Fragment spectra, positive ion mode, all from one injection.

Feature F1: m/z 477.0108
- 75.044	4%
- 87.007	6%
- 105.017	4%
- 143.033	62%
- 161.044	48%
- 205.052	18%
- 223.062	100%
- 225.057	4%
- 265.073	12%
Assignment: Fragments with one fitting formula: 161.044 C6H9O5+, 143.033 C6H7O4+, 87.007 C3H3O3+. Formula candidates: C12H17N2O14S2+, score 0.12. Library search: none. Retention time: 6.2 min.

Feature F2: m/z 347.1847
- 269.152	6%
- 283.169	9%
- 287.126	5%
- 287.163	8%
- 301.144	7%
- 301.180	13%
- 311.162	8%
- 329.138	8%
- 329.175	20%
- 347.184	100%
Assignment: Ion C20H27O5+, likely [M+H]+ of C20H26O5; structure open. Retention time: 6.2 min.

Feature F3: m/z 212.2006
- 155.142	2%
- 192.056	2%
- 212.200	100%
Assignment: Best ion formula, uncertain: C13H26NO+. May be an in-source fragment. Retention time: 6.2 min.

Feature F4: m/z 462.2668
- 126.021	25% = C2H8NO3S+
- 208.063	19% = C7H14NO4S+
- 209.131	11% = C16H17+
- 213.163	8% = C16H21+
- 227.143	16% = C16H19O+
- 227.178	10% = C17H23+
- 241.194	10% = C18H25+
- 319.241	31% = C24H31+ loss of C2H9NO4S
- 337.251	84% = C24H33O+ loss of C2H7NO3S
- 462.266	100% = precursor
Assignment: Best ion formula, uncertain: C26H40NO4S+. Retention time: 6.2 min.

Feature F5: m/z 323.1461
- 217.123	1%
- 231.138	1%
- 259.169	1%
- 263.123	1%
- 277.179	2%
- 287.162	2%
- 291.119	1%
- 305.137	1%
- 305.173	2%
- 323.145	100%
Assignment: Ion formula C15H24NaO6+; adduct and structure open. This scan alone may not settle the call. Retention time: 6.3 min.

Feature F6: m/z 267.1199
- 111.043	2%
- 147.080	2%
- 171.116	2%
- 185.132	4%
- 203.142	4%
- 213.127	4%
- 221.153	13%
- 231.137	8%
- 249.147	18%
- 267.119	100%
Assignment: Fragments with one fitting formula: 111.043 C6H7O2+. No confident formula. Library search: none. Retention time: 6.3 min.

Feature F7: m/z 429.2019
- 102.054	28% = C4H8NO2+
- 135.080	20% = C9H11O+
- 161.095	5% = C11H13O+
- 173.095	13% = C12H13O+
- 234.111	100% = C13H16NO3+ loss of C10H13NO3
- 365.210	5%
- 369.168	4%
- 383.183	6%
- 401.204	13% = C22H29N2O5+ loss of CO
- 411.176	10%
Assignment: Ion C23H29N2O6+, likely [M+H]+ of C23H28N2O6; structure open. Retention time: 6.3 min.
Structure candidates for C23H28N2O6 [M+H]+, most likely first: CC(C)(c1ccc(OCC(O)CNC=O)cc1)c1ccc(OCC2CNC(=O)O2)cc1 (in silico) 0.15 | something else 0.85

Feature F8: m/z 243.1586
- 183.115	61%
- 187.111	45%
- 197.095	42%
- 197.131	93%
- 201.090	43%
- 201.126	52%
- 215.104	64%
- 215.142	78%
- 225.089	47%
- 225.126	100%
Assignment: No confident formula. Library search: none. Retention time: 6.3 min.

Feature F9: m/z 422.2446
- 354.241	4%
- 390.218	100% = C23H33ClNO2+ loss of CH4O
- 422.245	12% = precursor
Assignment: Best ion formula, uncertain: C24H37ClNO3+. This scan alone may not settle the call. Retention time: 6.4 min.

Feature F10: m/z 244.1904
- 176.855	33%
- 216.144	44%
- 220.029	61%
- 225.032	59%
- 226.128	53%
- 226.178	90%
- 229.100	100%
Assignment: Ion formula C13H26NO3+; adduct and structure open. This scan alone may not settle the call. Retention time: 6.4 min.

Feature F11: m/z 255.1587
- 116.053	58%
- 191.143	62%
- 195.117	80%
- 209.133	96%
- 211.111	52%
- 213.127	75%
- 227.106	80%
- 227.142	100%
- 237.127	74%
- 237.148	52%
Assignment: Best ion formula, uncertain: C14H23O4+. This scan alone may not settle the call. Retention time: 6.4 min.

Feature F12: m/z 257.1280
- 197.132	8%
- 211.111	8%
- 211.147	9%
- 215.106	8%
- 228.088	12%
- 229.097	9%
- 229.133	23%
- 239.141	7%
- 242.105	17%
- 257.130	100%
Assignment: Ion formula C15H17N2O2+; adduct and structure open. This scan alone may not settle the call. Retention time: 6.4 min.

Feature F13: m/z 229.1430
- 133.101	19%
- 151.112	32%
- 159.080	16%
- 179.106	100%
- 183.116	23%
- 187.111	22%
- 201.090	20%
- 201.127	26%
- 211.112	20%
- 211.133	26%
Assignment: Ion formula C12H21O4+; adduct and structure open. This ion alone may not settle the call. Retention time: 6.5 min.

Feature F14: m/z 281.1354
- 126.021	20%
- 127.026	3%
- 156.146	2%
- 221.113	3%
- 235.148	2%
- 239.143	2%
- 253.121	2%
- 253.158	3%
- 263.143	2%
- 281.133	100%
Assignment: Best ion formula, uncertain: C13H22NaO5+. This ion alone may not settle the call. Retention time: 6.5 min.

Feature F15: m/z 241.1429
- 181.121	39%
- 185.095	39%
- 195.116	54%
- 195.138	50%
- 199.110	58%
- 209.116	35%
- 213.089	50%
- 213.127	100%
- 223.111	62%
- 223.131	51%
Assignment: Best ion formula, uncertain: C13H21O4+. This scan alone may not settle the call. Retention time: 6.5 min.

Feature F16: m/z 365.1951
- 247.131	5% = C15H19O3+ loss of C5H10O3
- 259.168	4% = C17H23O2+ loss of C3H6O4
- 283.167	4%
- 301.179	7% = C19H25O3+ loss of CH2O2 + H2O
- 305.173	4% = C18H25O4+ loss of C2H4O2
- 319.192	6%
- 329.174	4% = C20H25O4+ loss of 2 H2O
- 347.147	4%
- 347.185	12% = C20H27O5+ loss of H2O
- 365.193	100% = precursor
Assignment: Ion C20H29O6+, likely [M+H]+ of C20H28O6; structure open. Retention time: 6.6 min.

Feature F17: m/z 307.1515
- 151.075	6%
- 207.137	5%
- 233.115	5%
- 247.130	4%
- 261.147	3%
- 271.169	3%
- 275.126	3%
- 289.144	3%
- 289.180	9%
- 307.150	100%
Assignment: Ion formula C15H24NaO5+; adduct and structure open. This ion alone may not settle the call. Retention time: 6.6 min.

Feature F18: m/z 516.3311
- 95.085	6% = C7H11+
- 97.064	6% = C6H9O+
- 106.019	5%
- 118.106	6%
- 133.102	6%
- 266.173	48% = C15H24NO3+
- 307.880	5%
- 416.276	12% = C25H38NO4+ loss of C5H8O2
- 498.254	8%
- 498.318	100% = C30H44NO5+ loss of H2O
Assignment: Best ion formula, uncertain: C30H46NO6+. Retention time: 6.7 min.

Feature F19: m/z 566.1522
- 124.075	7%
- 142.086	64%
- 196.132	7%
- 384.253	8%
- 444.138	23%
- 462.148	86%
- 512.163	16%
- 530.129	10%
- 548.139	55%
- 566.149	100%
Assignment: Neutral losses: H2O to 548.139, 2 H2O to 530.129. Fragments with one fitting formula: 142.086 C7H12NO2+, 124.075 C7H10NO+. No confident formula. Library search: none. Retention time: 6.7 min.

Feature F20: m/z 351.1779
- 189.126	3% = C13H17O+ loss of C4H11NaO5
- 273.146	3% = C17H21O3+ loss of H7NaO3
- 287.163	3%
- 291.156	3% = C15H24NaO4+ loss of C2H4O2
- 305.173	5%
- 315.159	3%
- 315.189	3%
- 319.154	3%
- 333.168	7%
- 351.176	100% = precursor
Assignment: Best ion formula, uncertain: C17H28NaO6+. This scan alone may not settle the call. Retention time: 6.7 min.

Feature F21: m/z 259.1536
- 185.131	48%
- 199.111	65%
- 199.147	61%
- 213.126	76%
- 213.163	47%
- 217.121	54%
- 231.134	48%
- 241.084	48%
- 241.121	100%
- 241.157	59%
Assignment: Best ion formula, uncertain: C13H23O5+. This scan alone may not settle the call. Retention time: 6.7 min.

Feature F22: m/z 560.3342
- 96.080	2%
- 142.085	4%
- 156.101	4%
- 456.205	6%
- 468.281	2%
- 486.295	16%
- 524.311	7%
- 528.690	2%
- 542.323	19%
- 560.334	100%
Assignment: Neutral losses: H2O to 542.323, 2 H2O to 524.311. Formula candidates: C28H51NO8P+, score 0.88; C33H47NNaO5+, score 0.10. Top candidate: [M+H]+ of C28H50NO8P. If C28H51NO8P+: assigned ions: 542.323 C28H49NO7P+, 524.311 C28H47NO6P+, 486.295 C25H45NO6P+, 156.101 C8H14NO2+, 142.085 C7H12NO2+, 96.080 C6H10N+. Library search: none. Retention time: 6.7 min.

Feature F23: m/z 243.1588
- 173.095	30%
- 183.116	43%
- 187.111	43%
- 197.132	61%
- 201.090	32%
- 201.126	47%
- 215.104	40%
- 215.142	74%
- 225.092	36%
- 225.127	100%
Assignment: Ion formula C13H23O4+; adduct and structure open. This ion alone may not settle the call. Retention time: 6.7 min.

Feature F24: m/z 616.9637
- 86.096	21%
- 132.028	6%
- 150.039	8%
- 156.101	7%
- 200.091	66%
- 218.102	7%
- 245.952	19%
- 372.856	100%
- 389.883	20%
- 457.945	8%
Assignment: Fragments with one fitting formula: 156.101 C8H14NO2+, 86.096 C5H12N+. No confident formula. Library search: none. Retention time: 6.7 min.

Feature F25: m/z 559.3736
- 523.350	1%
- 541.361	26% = C32H49N2O5+ loss of H2O
- 542.365	9%
- 559.372	100% = precursor
Assignment: Best ion formula, uncertain: C32H51N2O6+. Retention time: 6.8 min.
Structure candidates for C32H50N2O6 [M+H]+, most likely first: CC1CC(C)CC(C)C(O)C(C#N)=CC=CCC(C2CCCC2C(=O)N2CCOCC2)OC(=O)CC(O)C(C)C1 0.12 | CC1(C)CC(C(CC(=O)O)NC(=O)CON=C2C=C3CCC4C(CCC5(C)C4CCC5(C)O)C3(C)CC2)CCO1 0.04 | something else 0.84

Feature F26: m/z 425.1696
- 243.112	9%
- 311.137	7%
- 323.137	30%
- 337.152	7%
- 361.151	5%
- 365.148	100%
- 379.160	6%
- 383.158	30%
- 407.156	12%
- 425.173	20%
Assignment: Neutral losses: C2H2O to 383.158, C2H4O2 to 365.148. No confident formula. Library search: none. Retention time: 6.8 min.

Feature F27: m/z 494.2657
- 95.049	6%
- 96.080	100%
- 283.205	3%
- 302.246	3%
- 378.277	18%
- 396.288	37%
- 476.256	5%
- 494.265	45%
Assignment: Neutral losses: H3PO4 to 396.288. Fragments with one fitting formula: 96.080 C6H10N+, 95.049 C6H7O+. No confident formula. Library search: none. Retention time: 6.8 min.

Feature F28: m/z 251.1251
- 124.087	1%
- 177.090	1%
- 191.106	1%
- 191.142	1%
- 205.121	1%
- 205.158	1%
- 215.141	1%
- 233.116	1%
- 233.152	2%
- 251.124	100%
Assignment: Ion formula C12H20NaO4+; adduct and structure open. This scan alone may not settle the call. Retention time: 6.9 min.

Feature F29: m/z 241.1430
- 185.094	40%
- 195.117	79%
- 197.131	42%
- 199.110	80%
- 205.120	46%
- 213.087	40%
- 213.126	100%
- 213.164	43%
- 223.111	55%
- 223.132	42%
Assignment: Best ion formula, uncertain: C13H21O4+. This scan alone may not settle the call. Retention time: 6.9 min.

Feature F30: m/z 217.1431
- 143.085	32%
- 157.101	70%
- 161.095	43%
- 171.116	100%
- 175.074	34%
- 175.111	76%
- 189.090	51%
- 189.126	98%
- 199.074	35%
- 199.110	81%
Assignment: Ion C11H21O4+, likely [M+H]+ of C11H20O4; structure open. Retention time: 7.0 min.

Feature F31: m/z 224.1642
- 164.106	4% = C10H14NO+ loss of C3H8O
- 206.153	39% = C13H20NO+ loss of H2O
- 224.163	100% = precursor
Assignment: Ion C13H22NO2+, likely [M+H]+ of C13H21NO2; structure open. Retention time: 7.1 min.

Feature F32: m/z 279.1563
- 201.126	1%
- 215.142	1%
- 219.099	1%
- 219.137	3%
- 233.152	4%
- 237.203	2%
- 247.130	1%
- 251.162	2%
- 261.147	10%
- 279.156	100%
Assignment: Neutral losses: CO to 251.162, CH4O to 247.130. No confident formula. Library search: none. Retention time: 7.1 min.

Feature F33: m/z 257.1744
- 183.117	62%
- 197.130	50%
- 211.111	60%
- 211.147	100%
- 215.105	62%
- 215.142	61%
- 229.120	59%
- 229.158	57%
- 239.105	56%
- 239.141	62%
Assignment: Best ion formula, uncertain: C14H25O4+. This spectrum alone may not be enough to confirm it. Retention time: 7.1 min.

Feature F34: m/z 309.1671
- 85.064	1% = C5H9O+
- 217.121	1% = C14H17O2+ loss of CH9NaO3
- 231.138	1% = C15H19O2+ loss of H7NaO3
- 249.144	2%
- 263.159	1%
- 277.140	1% = C14H22NaO4+ loss of CH4O
- 281.153	1%
- 291.159	2%
- 291.196	1%
- 309.166	100% = precursor
Assignment: Best ion formula, uncertain: C15H26NaO5+. Retention time: 7.1 min.

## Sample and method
Source given for the study: environmental samples
MS platform: LTQ Orbitrap Elite
Study design: Coastal water and aerosol were sampled near a polluted river mouth and a reference pier to test whether coastal water pollution transfers to the air in sea spray aerosol. Non-targeted LC-MS/MS profiled dissolved organic matter in water and aerosol extracts from several sites.
Run details: latitude and longitude as deposited: 32.87 N, 117.26 W; setting: pier ocean water; extract: PPL solid-phase extraction; method: LC-MS/MS positive mode, LTQ Orbitrap Elite; material: seawater or river water
Dataset: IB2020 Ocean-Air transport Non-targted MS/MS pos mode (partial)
